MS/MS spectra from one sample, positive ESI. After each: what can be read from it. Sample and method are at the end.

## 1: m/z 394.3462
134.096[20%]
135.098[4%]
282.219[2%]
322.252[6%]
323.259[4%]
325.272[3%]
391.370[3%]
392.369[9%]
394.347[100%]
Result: [M+H]+ of C28H43N; best candidate, uncertain: DODPA, CC(C)(C)CC(C)(C)c1ccc(Nc2ccc(C(C)(C)CC(C)(C)C)cc2)cc1. tR 724 s.
Candidates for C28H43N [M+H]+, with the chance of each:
- DODPA, CC(C)(C)CC(C)(C)c1ccc(Nc2ccc(C(C)(C)CC(C)(C)C)cc2)cc1 67%
- CCCCCC(C)(C)c1ccc(Nc2ccc(C(C)(C)CCCCC)cc2)cc1 12%
- CCC(C)(C)C(C)(C)c1ccc(Nc2ccc(C(C)(C)C(C)(C)CC)cc2)cc1 4%
- other 17%
Peak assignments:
- 134.096 C9H12N+
- 282.219 C20H28N+
- 322.252 C23H32N+ (loss of C5H12)
- 323.259 C23H33N+•
- 394.347 C28H44N+ (precursor)

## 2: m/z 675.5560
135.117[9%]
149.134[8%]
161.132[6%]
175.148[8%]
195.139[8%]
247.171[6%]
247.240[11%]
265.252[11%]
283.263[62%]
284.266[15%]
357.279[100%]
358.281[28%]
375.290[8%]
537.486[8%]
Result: Ion C42H75O6+, likely [M+H]+ of C42H74O6; structure open. tR 726 s.
Candidates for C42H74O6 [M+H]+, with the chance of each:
- CCCCCCC(O)CCCCCCCCCCC(=O)OC1CCC2(C)C(CCC3C2CC(O)C2(C)C(C(C)CCC(=O)O)CCC32)C1 (in silico) 8%
- CCCCCCC(O)CCCCCCCCCCC(=O)OC1CCC2(C)C(C1)CC(O)C1C2CCC2(C)C(C(C)CCC(=O)O)CCC12 (in silico) 6%
- other 86%
Peak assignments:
- 135.117 C10H15+
- 161.132 C12H17+
- 175.148 C13H19+
- 195.139 C12H19O2+
- 247.240 C18H31+
- 265.252 C18H33O+
- 283.263 C18H35O2+
- 357.279 C24H37O2+
- 375.290 C24H39O3+
- 537.486 C34H65O4+

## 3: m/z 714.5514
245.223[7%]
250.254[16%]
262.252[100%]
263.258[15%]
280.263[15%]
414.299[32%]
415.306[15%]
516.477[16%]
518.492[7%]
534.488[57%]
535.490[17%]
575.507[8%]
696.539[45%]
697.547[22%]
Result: A weak lead: HexCer 34:2;O3, C40H75NO9, [M+H]+. tR 686 s.
Peak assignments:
- 262.252 C18H32N+
- 280.263 C18H34NO+
- 415.306 C23H43O6+
- 516.477 C34H62NO2+
- 518.492 C34H64NO2+
- 534.488 C34H64NO3+
- 696.539 C40H74NO8+ (loss of H2O)
- 697.547 C40H75NO8+•

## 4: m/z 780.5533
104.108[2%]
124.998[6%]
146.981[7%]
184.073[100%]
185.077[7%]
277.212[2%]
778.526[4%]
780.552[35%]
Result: Ion C44H79NO8P+, likely [M+H]+ of C44H78NO8P; structure open. A better scan would help confirm this. tR 709 s.
Peak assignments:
- 184.073 C5H15NO4P+
- 780.552 C44H79NO8P+ (precursor)

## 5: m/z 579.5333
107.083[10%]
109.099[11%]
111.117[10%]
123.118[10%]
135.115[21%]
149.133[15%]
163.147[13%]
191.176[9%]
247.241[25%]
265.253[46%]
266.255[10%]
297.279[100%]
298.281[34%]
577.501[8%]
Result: Ion formula C37H71O4+; adduct and structure open. A better scan would help confirm this. tR 669 s.
Peak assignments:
- 111.117 C8H15+
- 163.147 C12H19+
- 247.241 C18H31+
- 297.279 C19H37O2+

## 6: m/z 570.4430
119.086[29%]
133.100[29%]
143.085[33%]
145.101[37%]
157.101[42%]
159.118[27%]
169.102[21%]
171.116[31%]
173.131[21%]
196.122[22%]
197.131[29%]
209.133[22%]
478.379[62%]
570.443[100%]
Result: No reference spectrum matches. Ranked ion formulas (unconfirmed): C36H61NO2P+ (95% of fragment height). Low-mass fragments fit 173.131 C13H17+, 171.116 C13H15+, 169.102 C13H13+, 157.101 C12H13+, 145.101 C11H13+, 143.085 C11H11+, 133.100 C10H13+, 119.086 C9H11+. tR 703 s.

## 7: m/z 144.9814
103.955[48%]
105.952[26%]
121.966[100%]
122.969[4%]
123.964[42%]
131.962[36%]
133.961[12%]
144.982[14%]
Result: Reads as inorganic or metal-containing ion. tR 705 s.

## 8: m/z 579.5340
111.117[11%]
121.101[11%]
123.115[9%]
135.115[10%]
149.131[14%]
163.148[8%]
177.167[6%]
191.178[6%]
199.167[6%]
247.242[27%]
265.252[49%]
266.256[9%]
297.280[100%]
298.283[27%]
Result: Tentative composition C37H71O4+. tR 660 s.
Peak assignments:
- 111.117 C8H15+
- 121.101 C9H13+
- 163.148 C12H19+
- 191.178 C14H23+
- 247.242 C18H31+
- 265.252 C18H33O+
- 297.280 C19H37O2+

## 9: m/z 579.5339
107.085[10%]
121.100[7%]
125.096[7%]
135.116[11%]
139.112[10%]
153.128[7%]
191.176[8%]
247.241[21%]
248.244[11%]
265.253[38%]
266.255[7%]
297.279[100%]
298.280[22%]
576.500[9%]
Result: Ion formula C37H71O4+; adduct and structure open. Class: Fatty Acyls. A better scan would help confirm this. tR 668 s.
Peak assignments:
- 107.085 C8H11+
- 125.096 C8H13O+
- 135.116 C10H15+
- 153.128 C10H17O+
- 247.241 C18H31+
- 297.279 C19H37O2+

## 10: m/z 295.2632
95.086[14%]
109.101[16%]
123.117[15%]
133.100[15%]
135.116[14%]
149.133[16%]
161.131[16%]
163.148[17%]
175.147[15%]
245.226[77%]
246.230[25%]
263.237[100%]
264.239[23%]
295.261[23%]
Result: A weak lead: FA 18:2 methyl ester, C19H34O2, [M+H]+. tR 659 s.
Peak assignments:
- 95.086 C7H11+
- 109.101 C8H13+
- 123.117 C9H15+
- 133.100 C10H13+
- 135.116 C10H15+
- 149.133 C11H17+
- 163.148 C12H19+
- 245.226 C18H29+ (loss of CH6O2)
- 263.237 C18H31O+ (loss of CH4O)
- 295.261 C19H35O2+ (precursor)

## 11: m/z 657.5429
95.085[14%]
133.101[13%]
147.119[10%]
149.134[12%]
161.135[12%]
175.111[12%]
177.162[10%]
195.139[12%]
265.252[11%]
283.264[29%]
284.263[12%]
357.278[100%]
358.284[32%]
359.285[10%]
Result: Ion C42H73O5+, likely [M+H]+ of C42H72O5; structure open. Class: Steroids and steroid derivatives. tR 723 s.
Candidates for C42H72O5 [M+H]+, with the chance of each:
- CCCCCCCCC=CCCCCCCCC(=O)OC1CCC2(C)C(CCC3C2CC(O)C2(C)C(C(C)CCC(=O)O)CCC32)C1 30%
- CCCCCCCCC=CCCCCCCCC(=O)OC1CCC2(C)C(C1)CC(O)C1C2CCC2(C)C(C(C)CCC(=O)O)CCC12 (in silico) 7%
- other 63%
Peak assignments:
- 95.085 C7H11+
- 133.101 C10H13+
- 175.111 C12H15O+
- 265.252 C18H33O+
- 283.264 C18H35O2+
- 357.278 C24H37O2+

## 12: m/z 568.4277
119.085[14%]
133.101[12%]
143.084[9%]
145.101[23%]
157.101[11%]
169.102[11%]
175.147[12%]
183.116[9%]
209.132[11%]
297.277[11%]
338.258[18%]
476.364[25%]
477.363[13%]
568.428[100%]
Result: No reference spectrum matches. No confident formula. Mass differences fit C3H9NO2 to 477.363. Low-mass fragments fit 169.102 C13H13+, 157.101 C12H13+, 145.101 C11H13+, 133.101 C10H13+, 119.085 C9H11+. tR 666 s.

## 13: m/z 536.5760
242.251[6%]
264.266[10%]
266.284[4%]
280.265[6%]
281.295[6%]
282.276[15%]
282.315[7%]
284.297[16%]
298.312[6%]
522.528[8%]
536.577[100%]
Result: Tentative composition C36H74NO+. tR 685 s.

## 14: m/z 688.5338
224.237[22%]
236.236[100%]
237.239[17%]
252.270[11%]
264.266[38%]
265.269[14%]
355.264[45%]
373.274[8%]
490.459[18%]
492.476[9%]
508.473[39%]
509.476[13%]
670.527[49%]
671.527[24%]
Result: Likely the lipid HexCer 32:1;O3 (C38H73NO9, [M+H]+). tR 664 s.
Peak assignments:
- 224.237 C15H30N+
- 236.236 C16H30N+
- 373.274 C24H37O3+
- 490.459 C32H60NO2+
- 492.476 C32H62NO2+
- 508.473 C32H62NO3+
- 670.527 C38H72NO8+ (loss of H2O)

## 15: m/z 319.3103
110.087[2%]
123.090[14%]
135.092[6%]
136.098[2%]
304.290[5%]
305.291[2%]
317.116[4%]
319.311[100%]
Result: Ion formula C21H39N2+; adduct and structure open. A better scan would help confirm this. tR 720 s.

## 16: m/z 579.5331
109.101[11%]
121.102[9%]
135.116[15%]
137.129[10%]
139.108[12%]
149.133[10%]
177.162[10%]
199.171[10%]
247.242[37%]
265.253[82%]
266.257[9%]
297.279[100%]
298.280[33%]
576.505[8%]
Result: Tentative composition C37H71O4+. tR 662 s.
Peak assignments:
- 109.101 C8H13+
- 121.102 C9H13+
- 135.116 C10H15+
- 149.133 C11H17+
- 177.162 C13H21+
- 247.242 C18H31+
- 265.253 C18H33O+
- 297.279 C19H37O2+

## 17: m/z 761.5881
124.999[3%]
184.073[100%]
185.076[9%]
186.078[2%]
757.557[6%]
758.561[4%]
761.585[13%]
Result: Likely the lipid PC 34:1 (C42H82NO8P, [M+H]+). The selected precursor is its M+1 isotope peak. tR 680 s.

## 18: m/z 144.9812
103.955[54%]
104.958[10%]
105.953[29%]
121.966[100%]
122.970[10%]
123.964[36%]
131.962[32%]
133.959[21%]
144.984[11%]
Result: Reads as inorganic or metal-containing ion. tR 720 s.

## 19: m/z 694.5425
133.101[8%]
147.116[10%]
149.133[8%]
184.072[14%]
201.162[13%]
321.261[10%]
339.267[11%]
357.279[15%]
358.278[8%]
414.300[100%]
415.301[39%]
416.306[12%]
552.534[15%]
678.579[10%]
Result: Tentatively CCCCCC=CCC=CCCCCCCCC(=O)OC1CCC2(C)C(CCC3C2CC(O)C2(C)C(C(C)CCC(=O)NCC(=O)O)CCC32)C1 or a related isomer (C44H73NO6, [M+H-H2O]+). tR 713 s.
Candidates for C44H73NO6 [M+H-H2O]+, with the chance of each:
- CCCCCC=CCC=CCCCCCCCC(=O)OC1CCC2(C)C(CCC3C2CC(O)C2(C)C(C(C)CCC(=O)NCC(=O)O)CCC32)C1 51%
- other 49%
Peak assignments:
- 133.101 C10H13+
- 147.116 C11H15+
- 149.133 C11H17+
- 184.072 C9H12O4+•
- 201.162 C15H21+
- 321.261 C17H37O5+
- 339.267 C24H35O+
- 357.279 C24H37O2+
- 414.300 C26H40NO3+

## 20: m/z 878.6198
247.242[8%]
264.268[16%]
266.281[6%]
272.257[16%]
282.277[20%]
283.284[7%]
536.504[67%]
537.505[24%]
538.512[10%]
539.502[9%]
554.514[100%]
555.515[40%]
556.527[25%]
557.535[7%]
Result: A weak lead: Hex2Cer 34:1;O3, C46H87NO14, [M+H]+. tR 665 s.
Peak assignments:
- 247.242 C18H31+
- 264.268 C18H34N+
- 272.257 C16H34NO2+
- 282.277 C18H36NO+
- 536.504 C34H66NO3+
- 539.502 C34H67O4+
- 554.514 C34H68NO4+
- 556.527 C34H70NO4+

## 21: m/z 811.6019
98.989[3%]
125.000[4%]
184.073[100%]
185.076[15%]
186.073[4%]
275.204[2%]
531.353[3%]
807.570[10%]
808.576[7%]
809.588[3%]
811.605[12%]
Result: Likely the lipid PC 38:4 (C46H84NO8P, [M+H]+). The selected precursor is its M+1 isotope peak. tR 684 s.

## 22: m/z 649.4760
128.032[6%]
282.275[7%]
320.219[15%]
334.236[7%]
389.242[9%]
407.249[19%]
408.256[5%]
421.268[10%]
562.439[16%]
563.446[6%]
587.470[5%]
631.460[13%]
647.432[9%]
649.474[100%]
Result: Ion formula C35H66N2NaO7+; adduct and structure open. A better scan would help confirm this. tR 727 s.

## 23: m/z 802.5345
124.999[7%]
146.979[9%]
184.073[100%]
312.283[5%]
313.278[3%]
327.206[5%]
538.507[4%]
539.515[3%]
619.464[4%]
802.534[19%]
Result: Tentative composition C46H77NO8P+. A better scan would help confirm this. tR 682 s.
Peak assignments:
- 124.999 C2H6O4P+
- 184.073 C5H15NO4P+
- 327.206 C18H32O3P+
- 802.534 C46H77NO8P+ (precursor)

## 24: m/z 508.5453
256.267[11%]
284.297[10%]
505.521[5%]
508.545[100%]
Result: Tentative composition C34H70NO+. tR 702 s.

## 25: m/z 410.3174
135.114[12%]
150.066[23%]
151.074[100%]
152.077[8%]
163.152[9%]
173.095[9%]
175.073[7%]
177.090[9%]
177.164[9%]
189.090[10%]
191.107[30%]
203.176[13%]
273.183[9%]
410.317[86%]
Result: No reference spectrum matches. No confident formula. tR 678 s.

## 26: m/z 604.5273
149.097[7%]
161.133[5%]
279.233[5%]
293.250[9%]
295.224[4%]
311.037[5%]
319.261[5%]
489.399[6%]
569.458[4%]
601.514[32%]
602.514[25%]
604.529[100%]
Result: Ion formula C36H71NNaO4+; adduct and structure open. This ion alone may not settle the call. tR 717 s.

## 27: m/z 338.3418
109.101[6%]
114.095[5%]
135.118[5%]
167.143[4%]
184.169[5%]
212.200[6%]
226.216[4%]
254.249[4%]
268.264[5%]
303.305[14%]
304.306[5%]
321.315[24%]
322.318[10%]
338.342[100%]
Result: Likely the lipid FA 22:1 amide (C22H43NO, [M+H]+). tR 672 s.
Peak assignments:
- 109.101 C8H13+
- 167.143 C11H19O+
- 184.169 C11H22NO+
- 212.200 C13H26NO+
- 226.216 C14H28NO+
- 268.264 C17H34NO+ (loss of C5H10)
- 303.305 C22H39+ (loss of H2O + NH3)
- 321.315 C22H41O+ (loss of NH3)
- 338.342 C22H44NO+ (precursor)

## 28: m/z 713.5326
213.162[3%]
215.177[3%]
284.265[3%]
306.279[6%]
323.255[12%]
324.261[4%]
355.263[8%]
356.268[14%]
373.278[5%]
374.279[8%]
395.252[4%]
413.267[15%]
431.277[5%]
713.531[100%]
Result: Ion C42H74NaO7+, likely [M+Na]+ of C42H74O7; structure open. This ion alone may not settle the call. tR 668 s.
Peak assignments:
- 323.255 C18H36NaO3+
- 355.263 C24H35O2+
- 413.267 C24H38NaO4+
- 713.531 C42H74NaO7+ (precursor)

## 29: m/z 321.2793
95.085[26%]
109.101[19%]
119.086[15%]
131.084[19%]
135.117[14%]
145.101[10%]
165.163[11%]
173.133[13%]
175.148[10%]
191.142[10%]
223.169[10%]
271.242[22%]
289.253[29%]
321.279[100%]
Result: Ion C21H37O2+, likely [M+H]+ of C21H36O2; structure open. tR 666 s.
Peak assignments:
- 95.085 C7H11+
- 109.101 C8H13+
- 119.086 C9H11+
- 135.117 C10H15+
- 145.101 C11H13+
- 165.163 C12H21+
- 175.148 C13H19+
- 191.142 C13H19O+
- 223.169 C14H23O2+ (loss of C7H14)
- 271.242 C20H31+ (loss of CH6O2)
- 289.253 C20H33O+ (loss of CH4O)
- 321.279 C21H37O2+ (precursor)

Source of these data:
Species: Homo sapiens
Mass spectrometer: maXis
Study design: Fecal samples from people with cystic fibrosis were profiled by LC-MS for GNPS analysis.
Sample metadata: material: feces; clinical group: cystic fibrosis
Dataset: CF Fecal study
